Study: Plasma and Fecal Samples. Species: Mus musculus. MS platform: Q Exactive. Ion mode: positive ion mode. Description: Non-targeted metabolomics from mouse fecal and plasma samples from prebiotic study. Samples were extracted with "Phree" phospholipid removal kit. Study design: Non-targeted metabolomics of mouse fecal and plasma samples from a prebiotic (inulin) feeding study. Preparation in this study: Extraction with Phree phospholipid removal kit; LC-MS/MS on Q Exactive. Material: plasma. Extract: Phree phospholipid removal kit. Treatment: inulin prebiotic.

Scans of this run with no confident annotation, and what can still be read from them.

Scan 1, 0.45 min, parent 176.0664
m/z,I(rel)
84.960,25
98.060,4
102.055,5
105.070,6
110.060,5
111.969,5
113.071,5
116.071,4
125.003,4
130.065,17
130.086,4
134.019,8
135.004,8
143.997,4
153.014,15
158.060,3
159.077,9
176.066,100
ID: Mass differences fit C3H6 to 134.019. Small ions: 113.071 C5H9N2O+, 110.060 C6H8NO+, 105.070 C8H9+, 102.055 C4H8NO2+, 98.060 C5H8NO+.

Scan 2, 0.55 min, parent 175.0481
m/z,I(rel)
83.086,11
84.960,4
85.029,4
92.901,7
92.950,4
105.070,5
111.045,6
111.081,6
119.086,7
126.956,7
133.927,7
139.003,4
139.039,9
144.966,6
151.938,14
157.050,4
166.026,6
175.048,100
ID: The ion is C7H8N2NaO2+. Another ion of the same compound would help confirm this.

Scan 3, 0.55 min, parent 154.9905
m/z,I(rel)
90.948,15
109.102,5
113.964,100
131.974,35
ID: Reads as iron adduct ion (FeC4H7N2O+).
